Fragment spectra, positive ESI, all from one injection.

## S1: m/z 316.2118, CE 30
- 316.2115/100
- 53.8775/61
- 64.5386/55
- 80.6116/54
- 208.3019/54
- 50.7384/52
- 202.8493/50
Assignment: Best ion formula, uncertain: C16H30NO5+. This scan alone may not settle the call. Much of the strong signal is not assigned to this ion. The spectrum may be mixed. Eluted at 18.8 min.

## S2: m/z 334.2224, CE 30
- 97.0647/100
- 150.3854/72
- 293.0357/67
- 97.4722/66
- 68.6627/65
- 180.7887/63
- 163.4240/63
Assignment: Ion formula C16H32NO6+; adduct and structure open. This scan alone may not settle the call. Much of the strong signal is not assigned to this ion. The spectrum may be mixed. Eluted at 18.8 min.

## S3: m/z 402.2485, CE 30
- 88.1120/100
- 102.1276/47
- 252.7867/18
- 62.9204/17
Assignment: Best ion formula, uncertain: C20H36NO7+. This scan alone may not settle the call. (p = 0.81) The spectrum may be mixed. Eluted at 18.8 min.
Peak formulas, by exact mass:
88.1120 C5H14N+
102.1276 C6H16N+

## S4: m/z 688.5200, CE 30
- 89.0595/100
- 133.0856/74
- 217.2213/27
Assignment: Ion C34H74NO12+, likely [M+NH4]+ of C34H70O12; structure open. (p = 0.72) The spectrum may be mixed. Eluted at 18.8 min.
Candidates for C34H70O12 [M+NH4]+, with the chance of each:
18% CCCCCCCCCCCCOCCOCCOCCOCCOCCOCCOCCOCCOCCOCCOCCO
4% CCCCCCCOCCOCCOCCOCCOCCOCCOCCOCCOCCOCCOCCOCCCCC
3% CCCCCCOCCOCCOCCOCCOCCOCCOCCOCCOCCOCCOCCOCCCCCC
75% other
Peak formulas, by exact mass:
89.0595 C4H9O2+
133.0856 C6H13O3+

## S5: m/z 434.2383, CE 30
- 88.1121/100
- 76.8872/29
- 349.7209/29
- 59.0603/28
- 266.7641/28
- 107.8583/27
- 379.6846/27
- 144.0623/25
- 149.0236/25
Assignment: Fragments with one fitting formula: 88.1121 C5H14N+, 59.0603 C2H7N2+. The spectrum may be mixed. Eluted at 18.8 min.

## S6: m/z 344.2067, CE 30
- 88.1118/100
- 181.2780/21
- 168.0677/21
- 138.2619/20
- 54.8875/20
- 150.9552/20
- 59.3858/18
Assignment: Best ion formula, uncertain: C17H30NO6+. Another ion of the same compound would help confirm this. Much of the strong signal is not assigned to this ion. The spectrum may be mixed. Eluted at 18.8 min.

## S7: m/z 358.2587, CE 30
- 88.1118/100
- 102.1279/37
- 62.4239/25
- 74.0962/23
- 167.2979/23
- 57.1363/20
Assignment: Best ion formula, uncertain: C19H36NO5+. (p = 0.66) The spectrum may be mixed. Eluted at 18.8 min.
Peak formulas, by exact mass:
74.0962 C4H12N+
88.1118 C5H14N+
102.1279 C6H16N+

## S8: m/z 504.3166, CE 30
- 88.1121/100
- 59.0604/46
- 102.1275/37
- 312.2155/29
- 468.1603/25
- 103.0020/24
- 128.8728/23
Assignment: Fragments with one fitting formula: 103.0020 C3H3O4+, 102.1275 C6H16N+, 88.1121 C5H14N+, 59.0604 C2H7N2+. The spectrum may be mixed. Eluted at 18.8 min.

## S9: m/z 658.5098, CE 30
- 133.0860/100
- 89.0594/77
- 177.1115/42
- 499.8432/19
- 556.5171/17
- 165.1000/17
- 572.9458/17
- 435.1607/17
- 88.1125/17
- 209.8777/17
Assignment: Best ion formula, uncertain: C33H72NO11+. Likely class: Organooxygen compounds. (p = 0.63) The spectrum may be mixed. Eluted at 18.8 min.
Candidates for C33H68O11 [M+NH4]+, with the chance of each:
15% C13-Alcohol-10-ethoxylate, CCCCCCCCCCCCCOCCOCCOCCOCCOCCOCCOCCOCCOCCOCCO
85% other
Peak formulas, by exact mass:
89.0594 C4H9O2+
133.0860 C6H13O3+
177.1115 C8H17O4+

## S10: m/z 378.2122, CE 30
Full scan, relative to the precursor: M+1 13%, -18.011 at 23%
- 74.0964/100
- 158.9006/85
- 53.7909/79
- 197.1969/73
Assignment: Ion formula C17H32NO8+; adduct and structure open. This scan alone may not settle the call. Much of the strong signal is not assigned to this ion. Eluted at 18.8 min.

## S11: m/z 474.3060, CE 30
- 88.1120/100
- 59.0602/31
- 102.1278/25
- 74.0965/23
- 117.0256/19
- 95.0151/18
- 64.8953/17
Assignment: Fragments with one fitting formula: 102.1278 C6H16N+, 88.1120 C5H14N+, 74.0965 C4H12N+, 59.0602 C2H7N2+. The spectrum may be mixed. Eluted at 18.8 min.

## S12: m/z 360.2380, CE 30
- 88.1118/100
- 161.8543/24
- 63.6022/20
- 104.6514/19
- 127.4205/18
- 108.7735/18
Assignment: Best ion formula, uncertain: C18H34NO6+. This scan alone may not settle the call. (p = 0.87) The spectrum may be mixed. Eluted at 18.8 min.
Peak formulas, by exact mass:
88.1118 C5H14N+

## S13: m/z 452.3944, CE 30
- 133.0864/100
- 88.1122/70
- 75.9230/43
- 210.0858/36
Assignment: Best ion formula, uncertain: C24H54NO6+. Likely class: Organooxygen compounds. This scan alone may not settle the call. (p = 0.78) The spectrum may be mixed. Eluted at 18.8 min.

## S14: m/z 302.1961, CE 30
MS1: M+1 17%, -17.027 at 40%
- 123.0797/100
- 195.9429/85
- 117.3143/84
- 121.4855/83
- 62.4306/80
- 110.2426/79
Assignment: Best ion formula, uncertain: C15H28NO5+. This scan alone may not settle the call. Much of the strong signal is not assigned to this ion. Eluted at 18.8 min.

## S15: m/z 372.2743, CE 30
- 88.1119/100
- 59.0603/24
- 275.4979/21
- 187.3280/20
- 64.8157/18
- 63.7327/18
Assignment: Best ion formula, uncertain: C20H38NO5+. This scan alone may not settle the call. Much of the strong signal is not assigned to this ion. The spectrum may be mixed. Eluted at 18.8 min.

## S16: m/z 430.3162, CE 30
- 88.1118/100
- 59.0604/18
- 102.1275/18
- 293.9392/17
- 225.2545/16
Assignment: Fragments with one fitting formula: 102.1275 C6H16N+, 88.1118 C5H14N+, 59.0604 C2H7N2+. The spectrum may be mixed. Eluted at 18.8 min.

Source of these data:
Sample origin: Caenorhabditis elegans
MS platform: Thermo Orbitrap ID-X Tribrid
Time: day 1 adult
Method: positive mode lipidomics, C18
Material: whole worms (day 1 adults)
Medium: NGM plates with OP50, 51 mM NaCl
Genotype: osm-8(dr170) mutant
Sample: sample source: C.Elegans tissue
Project: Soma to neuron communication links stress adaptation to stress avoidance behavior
